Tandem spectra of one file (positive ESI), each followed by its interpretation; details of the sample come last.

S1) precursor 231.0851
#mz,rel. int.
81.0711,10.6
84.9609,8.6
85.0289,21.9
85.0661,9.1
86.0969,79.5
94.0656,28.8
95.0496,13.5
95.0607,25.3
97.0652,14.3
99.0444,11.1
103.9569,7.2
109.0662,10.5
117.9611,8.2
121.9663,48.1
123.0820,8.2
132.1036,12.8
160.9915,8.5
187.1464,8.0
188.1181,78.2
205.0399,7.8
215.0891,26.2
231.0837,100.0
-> Precursor loses C5H8O4 to 99.0444. Small ions: 99.0444 C5H7O2+, 97.0652 C6H9O+, 95.0607 C5H7N2+, 95.0496 C6H7O+, 94.0656 C6H8N+, 85.0289 C4H5O2+. It comes off at 0.7 min.

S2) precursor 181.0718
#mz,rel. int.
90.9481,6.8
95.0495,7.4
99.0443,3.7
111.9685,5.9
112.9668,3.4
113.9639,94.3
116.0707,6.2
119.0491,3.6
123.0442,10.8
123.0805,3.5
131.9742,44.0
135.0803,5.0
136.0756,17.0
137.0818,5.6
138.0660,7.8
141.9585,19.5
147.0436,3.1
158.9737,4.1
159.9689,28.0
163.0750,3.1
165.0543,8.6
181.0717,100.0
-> Tentative composition C7H9N4O2+. Much of the strong signal is not assigned to this ion. It comes off at 0.6 min.

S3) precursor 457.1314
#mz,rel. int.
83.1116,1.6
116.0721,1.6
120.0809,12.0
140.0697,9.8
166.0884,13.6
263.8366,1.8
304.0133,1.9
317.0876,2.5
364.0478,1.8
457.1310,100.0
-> Small ions: 120.0809 C8H10N+. Possible markers: 120.0809 (phenylalanine immonium). Tentative formulas, best first: C23H20F3N4OS+ (72% of fragment height). It comes off at 0.6 min.

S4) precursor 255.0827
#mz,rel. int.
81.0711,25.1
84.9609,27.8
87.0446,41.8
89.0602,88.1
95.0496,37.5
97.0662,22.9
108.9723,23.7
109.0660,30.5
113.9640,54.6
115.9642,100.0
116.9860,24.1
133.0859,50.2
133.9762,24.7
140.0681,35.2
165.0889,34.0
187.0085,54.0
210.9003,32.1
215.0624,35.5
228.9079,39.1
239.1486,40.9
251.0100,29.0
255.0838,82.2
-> Tentative composition C10H16NaO6+. This ion alone may not settle the call. Much of the strong signal is not assigned to this ion. It comes off at 0.7 min.

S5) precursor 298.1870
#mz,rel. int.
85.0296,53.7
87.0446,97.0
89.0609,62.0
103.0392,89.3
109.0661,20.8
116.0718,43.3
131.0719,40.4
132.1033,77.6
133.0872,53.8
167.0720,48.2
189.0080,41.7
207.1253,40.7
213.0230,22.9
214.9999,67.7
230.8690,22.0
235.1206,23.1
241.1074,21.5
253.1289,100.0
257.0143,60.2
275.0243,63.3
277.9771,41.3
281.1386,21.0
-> Tentative composition C12H28NO7+. A better scan would help confirm this. It comes off at 0.7 min.

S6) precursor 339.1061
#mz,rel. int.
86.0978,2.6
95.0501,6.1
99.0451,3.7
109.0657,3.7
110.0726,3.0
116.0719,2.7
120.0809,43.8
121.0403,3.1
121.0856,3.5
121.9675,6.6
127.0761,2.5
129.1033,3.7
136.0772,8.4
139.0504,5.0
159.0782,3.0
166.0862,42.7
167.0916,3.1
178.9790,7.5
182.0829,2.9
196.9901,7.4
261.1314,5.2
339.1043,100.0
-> Small ions: 139.0504 C6H7N2O2+, 127.0761 C7H11O2+, 120.0809 C8H10N+. Possible markers: 120.0809 (phenylalanine immonium). It comes off at 0.6 min.

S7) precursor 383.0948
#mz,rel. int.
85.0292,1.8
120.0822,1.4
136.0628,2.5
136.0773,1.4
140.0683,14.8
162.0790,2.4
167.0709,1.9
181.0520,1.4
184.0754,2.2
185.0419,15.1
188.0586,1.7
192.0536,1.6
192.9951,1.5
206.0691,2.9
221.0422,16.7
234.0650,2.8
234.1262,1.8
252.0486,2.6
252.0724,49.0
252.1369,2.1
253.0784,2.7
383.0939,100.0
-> Tentative composition C15H20NaO10+. It comes off at 0.7 min.

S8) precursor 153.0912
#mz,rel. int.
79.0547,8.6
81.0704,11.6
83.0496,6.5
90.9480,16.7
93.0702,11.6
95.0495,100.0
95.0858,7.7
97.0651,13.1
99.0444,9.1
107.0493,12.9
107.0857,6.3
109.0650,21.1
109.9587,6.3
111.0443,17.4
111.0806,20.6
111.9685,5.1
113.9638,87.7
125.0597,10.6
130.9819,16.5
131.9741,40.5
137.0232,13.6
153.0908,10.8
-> C9H13O2+; most likely C9H12O2 as [M+H]+. No structure assigned. Estimated probability 0.70. It comes off at 0.6 min.
Peak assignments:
- 79.0547 C6H7+ (C3H6O2 lost)
- 81.0704 C6H9+ (C3H4O2 lost)
- 83.0496 C5H7O+ (C4H6O lost)
- 93.0702 C7H9+ (C2H4O2 lost)
- 95.0495 C6H7O+ (C3H6O lost)
- 95.0858 C7H11+ (C2H2O2 lost)
- 97.0651 C6H9O+ (C3H4O lost)
- 99.0444 C5H7O2+ (C4H6 lost)
- 107.0493 C7H7O+ (C2H6O lost)
- 107.0857 C8H11+ (CH2O2 lost)
- 109.0650 C7H9O+ (C2H4O lost)
- 111.0443 C6H7O2+ (C3H6 lost)
- 111.0806 C7H11O+ (C2H2O lost)
- 125.0597 C7H9O2+ (C2H4 lost)
- 153.0908 precursor

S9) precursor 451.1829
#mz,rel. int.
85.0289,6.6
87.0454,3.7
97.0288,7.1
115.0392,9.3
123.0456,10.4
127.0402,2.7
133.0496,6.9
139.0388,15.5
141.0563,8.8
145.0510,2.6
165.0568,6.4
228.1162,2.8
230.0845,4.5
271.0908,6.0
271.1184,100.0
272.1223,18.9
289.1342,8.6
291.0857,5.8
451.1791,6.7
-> Small ions: 115.0392 C5H7O3+, 97.0288 C5H5O2+, 85.0289 C4H5O2+. It comes off at 0.6 min.

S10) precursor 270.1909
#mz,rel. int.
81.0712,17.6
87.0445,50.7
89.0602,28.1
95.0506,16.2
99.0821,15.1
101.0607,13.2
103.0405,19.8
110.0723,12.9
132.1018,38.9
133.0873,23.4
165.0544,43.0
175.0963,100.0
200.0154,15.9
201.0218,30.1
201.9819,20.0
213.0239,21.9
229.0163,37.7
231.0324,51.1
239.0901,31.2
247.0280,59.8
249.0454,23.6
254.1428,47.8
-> Tentative composition C11H28NO6+. A better scan would help confirm this. Much of the strong signal is not assigned to this ion. It comes off at 0.7 min.

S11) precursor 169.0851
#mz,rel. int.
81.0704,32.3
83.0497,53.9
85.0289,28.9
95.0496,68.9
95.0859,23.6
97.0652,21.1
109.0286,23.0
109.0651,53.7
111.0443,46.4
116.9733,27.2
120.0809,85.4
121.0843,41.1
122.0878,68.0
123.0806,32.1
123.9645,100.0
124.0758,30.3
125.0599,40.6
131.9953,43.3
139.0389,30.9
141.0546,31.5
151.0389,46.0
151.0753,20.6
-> Precursor loses C2H4 to 141.0546, CH2O2 to 123.0806, C2H4O2 to 109.0651, C2H2O3 to 95.0859. Small ions: 141.0546 C7H9O3+, 139.0389 C7H7O3+, 125.0599 C7H9O2+, 124.0758 C7H10NO+, 123.0806 C8H11O+, 120.0809 C8H10N+, 111.0443 C6H7O2+, 109.0651 C7H9O+, 109.0286 C6H5O2+, 97.0652 C6H9O+, 95.0859 C7H11+, 95.0496 C6H7O+, 85.0289 C4H5O2+, 83.0497 C5H7O+, 81.0704 C6H9+. Possible markers: 120.0809 (phenylalanine immonium). It comes off at 0.6 min.

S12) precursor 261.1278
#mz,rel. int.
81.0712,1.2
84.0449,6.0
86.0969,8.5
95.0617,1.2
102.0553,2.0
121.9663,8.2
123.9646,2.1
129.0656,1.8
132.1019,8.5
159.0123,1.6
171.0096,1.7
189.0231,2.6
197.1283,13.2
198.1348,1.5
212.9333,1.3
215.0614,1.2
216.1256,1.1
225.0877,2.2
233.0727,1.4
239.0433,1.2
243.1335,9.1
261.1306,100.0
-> Small ions: 132.1019 C6H14NO2+, 129.0656 C5H9N2O2+, 102.0553 C4H8NO2+, 86.0969 C5H12N+, 84.0449 C4H6NO+. Possible markers: 86.0969 (leucine or isoleucine immonium), 84.0449 (glutamate or glutamine fragment). It comes off at 0.7 min.

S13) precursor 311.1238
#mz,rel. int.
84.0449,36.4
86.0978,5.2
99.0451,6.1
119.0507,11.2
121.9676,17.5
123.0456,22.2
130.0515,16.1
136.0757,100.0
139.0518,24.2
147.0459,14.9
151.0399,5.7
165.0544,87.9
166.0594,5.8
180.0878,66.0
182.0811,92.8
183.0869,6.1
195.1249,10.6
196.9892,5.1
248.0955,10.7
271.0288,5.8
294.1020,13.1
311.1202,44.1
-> Likely Glutamyltyrosine, NC(CCC(=O)NC(Cc1ccc(O)cc1)C(=O)O)C(=O)O (C14H18N2O6, [M+H]+). Class: Carboxylic acids and derivatives. Estimated probability 0.89. It comes off at 0.7 min.
Structure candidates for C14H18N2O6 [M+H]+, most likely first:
- Glutamyltyrosine, NC(CCC(=O)NC(Cc1ccc(O)cc1)C(=O)O)C(=O)O, p=0.89
- other, p=0.11
Peak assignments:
- 84.0449 C4H6NO+
- 99.0451 C5H7O2+
- 136.0757 C8H10NO+ tyrosine immonium
- 151.0399 C8H7O3+
- 165.0544 C9H9O3+ from *C(Cc1ccc(O)cc1)C(=O)O
- 180.0878 C6H14NO5+
- 182.0811 C9H12NO3+ from *NC(Cc1ccc(O)cc1)C(=O)O
- 195.1249 C11H17NO2+•

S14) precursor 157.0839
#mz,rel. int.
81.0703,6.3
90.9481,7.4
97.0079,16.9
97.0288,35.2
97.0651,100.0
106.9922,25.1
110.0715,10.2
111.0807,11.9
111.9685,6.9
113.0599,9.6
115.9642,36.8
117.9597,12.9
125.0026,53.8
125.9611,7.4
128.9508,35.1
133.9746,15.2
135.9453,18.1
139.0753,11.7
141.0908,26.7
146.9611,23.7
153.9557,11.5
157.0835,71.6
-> Tentative composition C6H14NaO3+. The call may need more than this one scan. Much of the strong signal is not assigned to this ion. It comes off at 0.7 min.

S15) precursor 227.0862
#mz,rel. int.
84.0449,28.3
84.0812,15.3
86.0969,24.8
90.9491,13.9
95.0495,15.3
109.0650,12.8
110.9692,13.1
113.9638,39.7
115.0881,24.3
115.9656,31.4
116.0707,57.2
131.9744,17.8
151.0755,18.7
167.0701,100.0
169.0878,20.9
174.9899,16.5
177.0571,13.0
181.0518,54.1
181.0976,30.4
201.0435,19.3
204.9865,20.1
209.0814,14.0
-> Small ions: 116.0707 C5H10NO2+, 109.0650 C7H9O+, 95.0495 C6H7O+, 86.0969 C5H12N+, 84.0812 C5H10N+, 84.0449 C4H6NO+. Possible markers: 86.0969 (leucine or isoleucine immonium), 84.0812 (lysine or pipecolate immonium), 84.0449 (glutamate or glutamine fragment). It comes off at 0.6 min.

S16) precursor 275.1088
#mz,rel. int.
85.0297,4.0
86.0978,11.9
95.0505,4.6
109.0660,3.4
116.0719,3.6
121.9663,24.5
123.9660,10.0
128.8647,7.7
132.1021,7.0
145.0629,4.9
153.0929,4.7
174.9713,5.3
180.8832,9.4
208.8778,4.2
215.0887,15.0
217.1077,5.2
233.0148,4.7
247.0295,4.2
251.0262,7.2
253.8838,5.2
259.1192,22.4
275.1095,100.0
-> Precursor loses C2H4O2 to 215.0887. It comes off at 0.7 min.

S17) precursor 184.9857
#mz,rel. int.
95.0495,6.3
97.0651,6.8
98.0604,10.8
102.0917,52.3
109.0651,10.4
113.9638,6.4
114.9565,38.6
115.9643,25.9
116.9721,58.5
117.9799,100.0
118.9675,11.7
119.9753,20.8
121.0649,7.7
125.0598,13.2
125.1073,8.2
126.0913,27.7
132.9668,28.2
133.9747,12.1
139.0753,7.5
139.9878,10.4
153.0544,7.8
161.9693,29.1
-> Reads as inorganic or metal-containing ion. A better scan would help confirm this. Estimated probability 0.78. It comes off at 0.7 min.

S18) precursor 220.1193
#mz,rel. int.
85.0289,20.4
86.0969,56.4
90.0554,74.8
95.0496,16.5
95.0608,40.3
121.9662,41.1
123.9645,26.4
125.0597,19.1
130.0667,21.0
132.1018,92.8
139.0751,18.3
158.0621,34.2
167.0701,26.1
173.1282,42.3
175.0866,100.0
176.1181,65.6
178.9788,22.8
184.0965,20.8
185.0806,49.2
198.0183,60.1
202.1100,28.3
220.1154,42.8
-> Precursor loses H2O to 202.1100. Small ions: 132.1018 C6H14NO2+, 95.0608 C5H7N2+, 90.0554 C3H8NO2+, 86.0969 C5H12N+, 85.0289 C4H5O2+. Possible markers: 86.0969 (leucine or isoleucine immonium). It comes off at 0.6 min.

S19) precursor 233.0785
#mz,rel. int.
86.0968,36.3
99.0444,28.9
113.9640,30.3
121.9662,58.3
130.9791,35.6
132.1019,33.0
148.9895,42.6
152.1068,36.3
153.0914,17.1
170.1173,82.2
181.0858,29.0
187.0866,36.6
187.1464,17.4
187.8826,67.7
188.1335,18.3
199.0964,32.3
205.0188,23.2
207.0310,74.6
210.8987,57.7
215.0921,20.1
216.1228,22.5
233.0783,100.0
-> Small ions: 99.0444 C5H7O2+, 86.0968 C5H12N+. Possible markers: 86.0968 (leucine or isoleucine immonium). It comes off at 0.7 min.

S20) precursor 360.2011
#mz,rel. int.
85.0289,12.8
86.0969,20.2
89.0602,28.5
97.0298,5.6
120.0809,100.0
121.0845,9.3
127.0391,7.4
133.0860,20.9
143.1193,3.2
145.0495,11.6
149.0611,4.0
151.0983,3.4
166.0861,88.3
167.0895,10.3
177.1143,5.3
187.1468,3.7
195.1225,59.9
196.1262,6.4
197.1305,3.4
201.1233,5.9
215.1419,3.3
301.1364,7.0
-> Tentative composition C17H30NO7+. A better scan would help confirm this. Estimated probability 0.81. It comes off at 0.6 min.
Peak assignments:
- 85.0289 C4H5O2+
- 89.0602 C4H9O2+
- 127.0391 C6H7O3+
- 133.0860 C6H13O3+
- 145.0495 C6H9O4+
- 166.0861 C9H12NO2+
- 195.1225 C8H19O5+

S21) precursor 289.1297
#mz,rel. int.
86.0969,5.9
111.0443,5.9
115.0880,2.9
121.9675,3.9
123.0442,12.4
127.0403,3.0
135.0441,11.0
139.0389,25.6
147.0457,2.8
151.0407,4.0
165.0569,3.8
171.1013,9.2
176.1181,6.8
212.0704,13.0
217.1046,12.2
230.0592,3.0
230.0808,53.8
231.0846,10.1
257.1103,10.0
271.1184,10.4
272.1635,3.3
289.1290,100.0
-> C14H17N4O3+; most likely C14H16N4O3 as [M+H]+. No structure assigned. Estimated probability 0.75. It comes off at 0.7 min.
Peak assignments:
- 86.0969 C5H12N+
- 111.0443 C6H7O2+
- 123.0442 C7H7O2+
- 135.0441 C8H7O2+
- 139.0389 C7H7O3+
- 176.1181 C10H14N3+
- 212.0704 C13H10NO2+ (CH7N3O lost)
- 230.0808 C13H12NO3+ (CH5N3 lost)
- 271.1184 C14H15N4O2+ (H2O lost)
- 289.1290 precursor

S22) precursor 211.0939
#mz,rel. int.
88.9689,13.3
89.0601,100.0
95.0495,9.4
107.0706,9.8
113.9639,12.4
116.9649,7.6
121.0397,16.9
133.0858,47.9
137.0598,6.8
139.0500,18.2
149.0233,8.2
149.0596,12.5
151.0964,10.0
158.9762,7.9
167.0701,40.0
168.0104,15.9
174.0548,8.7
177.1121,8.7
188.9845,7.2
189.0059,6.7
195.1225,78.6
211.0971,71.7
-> Small ions: 139.0500 C6H7N2O2+, 133.0858 C6H13O3+, 107.0706 C4H11O3+, 89.0601 C4H9O2+. Possible markers: 133.0858 (polyethylene glycol unit), 89.0601 (polyethylene glycol unit). It comes off at 0.6 min.

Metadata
Listed for the study as a whole: Homo sapiens, environmental samples
Acquired on: Orbitrap (Q-Exactive)
Preparation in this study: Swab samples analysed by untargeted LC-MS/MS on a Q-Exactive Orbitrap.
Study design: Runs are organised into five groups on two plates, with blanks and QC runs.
Sample metadata: material: swab
